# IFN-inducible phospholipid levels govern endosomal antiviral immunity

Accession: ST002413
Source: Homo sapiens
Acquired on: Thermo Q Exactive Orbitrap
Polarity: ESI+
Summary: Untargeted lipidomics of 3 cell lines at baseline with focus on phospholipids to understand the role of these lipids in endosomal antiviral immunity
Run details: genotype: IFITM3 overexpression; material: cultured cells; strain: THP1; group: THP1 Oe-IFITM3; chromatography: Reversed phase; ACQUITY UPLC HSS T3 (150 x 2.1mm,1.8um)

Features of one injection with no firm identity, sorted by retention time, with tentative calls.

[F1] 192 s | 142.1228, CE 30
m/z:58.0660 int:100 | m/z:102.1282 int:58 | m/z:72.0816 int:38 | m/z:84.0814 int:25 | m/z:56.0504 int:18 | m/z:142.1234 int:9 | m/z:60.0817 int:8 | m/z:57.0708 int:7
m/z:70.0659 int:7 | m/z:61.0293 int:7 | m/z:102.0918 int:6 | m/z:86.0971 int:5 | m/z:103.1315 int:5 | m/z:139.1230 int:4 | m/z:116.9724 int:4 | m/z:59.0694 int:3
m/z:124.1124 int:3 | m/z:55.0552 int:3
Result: Main product ions: 84.0814 C5H10N+, 72.0816 C4H10N+, 58.0660 C3H8N+. Likely formula C8H15NO ([M+H]+, ion C8H16NO+). The spectrum may be mixed.

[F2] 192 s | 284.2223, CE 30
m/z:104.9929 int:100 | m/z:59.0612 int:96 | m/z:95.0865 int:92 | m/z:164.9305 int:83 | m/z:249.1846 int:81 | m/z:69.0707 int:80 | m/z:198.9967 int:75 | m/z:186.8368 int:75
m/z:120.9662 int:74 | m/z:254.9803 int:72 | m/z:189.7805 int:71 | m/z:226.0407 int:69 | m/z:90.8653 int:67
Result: Tentative composition C16H30NO3+. This scan alone may not settle the call. Some main peaks are unassigned, so the spectrum may be mixed. The spectrum may be mixed.

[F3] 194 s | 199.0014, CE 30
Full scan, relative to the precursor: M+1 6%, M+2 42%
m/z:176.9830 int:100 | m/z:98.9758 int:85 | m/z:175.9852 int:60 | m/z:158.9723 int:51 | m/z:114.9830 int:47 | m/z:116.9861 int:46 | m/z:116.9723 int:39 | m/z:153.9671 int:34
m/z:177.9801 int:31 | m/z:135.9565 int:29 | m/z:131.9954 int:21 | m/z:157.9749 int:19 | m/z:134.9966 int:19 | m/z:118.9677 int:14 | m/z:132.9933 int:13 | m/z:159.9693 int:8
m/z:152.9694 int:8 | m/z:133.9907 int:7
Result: Reads as inorganic or metal-containing ion.

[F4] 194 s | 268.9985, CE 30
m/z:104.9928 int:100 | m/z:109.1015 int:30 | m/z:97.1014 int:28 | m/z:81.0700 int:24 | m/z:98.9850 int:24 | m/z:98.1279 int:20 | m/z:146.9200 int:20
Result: Probably not a sample metabolite as such: salt cluster ion, C6H9O6Na4+. This scan alone may not settle the call. The spectrum may be mixed.

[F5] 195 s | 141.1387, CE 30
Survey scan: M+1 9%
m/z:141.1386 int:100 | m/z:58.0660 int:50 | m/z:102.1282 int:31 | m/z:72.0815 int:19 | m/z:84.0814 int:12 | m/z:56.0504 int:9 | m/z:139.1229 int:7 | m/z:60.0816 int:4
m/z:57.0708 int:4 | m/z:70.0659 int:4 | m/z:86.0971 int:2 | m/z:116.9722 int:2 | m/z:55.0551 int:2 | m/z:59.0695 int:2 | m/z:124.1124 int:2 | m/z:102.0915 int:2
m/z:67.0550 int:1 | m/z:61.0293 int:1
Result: Peaks explained: 102.1282 C6H16N+, 72.0815 C4H10N+, 58.0660 C3H8N+. Likely formula C8H16N2 ([M+H]+, ion C8H17N2+).

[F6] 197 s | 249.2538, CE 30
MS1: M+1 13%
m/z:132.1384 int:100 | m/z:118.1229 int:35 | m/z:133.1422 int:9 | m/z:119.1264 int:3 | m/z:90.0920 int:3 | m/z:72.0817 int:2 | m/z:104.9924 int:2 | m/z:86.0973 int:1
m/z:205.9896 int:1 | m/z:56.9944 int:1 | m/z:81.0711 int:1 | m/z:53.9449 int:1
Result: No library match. Formula: undetermined. By mass alone: 132.1384 C7H18NO+, 118.1229 C6H16NO+.

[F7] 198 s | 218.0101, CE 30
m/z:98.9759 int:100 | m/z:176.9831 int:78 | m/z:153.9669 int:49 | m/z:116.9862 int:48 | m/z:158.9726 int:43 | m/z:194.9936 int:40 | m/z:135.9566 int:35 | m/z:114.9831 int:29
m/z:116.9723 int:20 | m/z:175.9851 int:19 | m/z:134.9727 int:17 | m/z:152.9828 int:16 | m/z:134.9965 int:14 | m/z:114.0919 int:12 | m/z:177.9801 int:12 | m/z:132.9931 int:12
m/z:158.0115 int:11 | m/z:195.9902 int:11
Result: Reads as inorganic or metal-containing ion. The spectrum may be mixed.

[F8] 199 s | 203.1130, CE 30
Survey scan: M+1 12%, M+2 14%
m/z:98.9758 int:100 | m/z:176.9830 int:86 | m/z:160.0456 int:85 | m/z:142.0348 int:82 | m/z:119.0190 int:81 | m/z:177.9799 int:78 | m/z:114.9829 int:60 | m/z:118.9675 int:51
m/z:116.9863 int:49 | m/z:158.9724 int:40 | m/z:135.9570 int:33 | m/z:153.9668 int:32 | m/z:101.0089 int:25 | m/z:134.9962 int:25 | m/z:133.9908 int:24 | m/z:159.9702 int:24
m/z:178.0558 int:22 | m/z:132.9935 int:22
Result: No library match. Formula: undetermined.
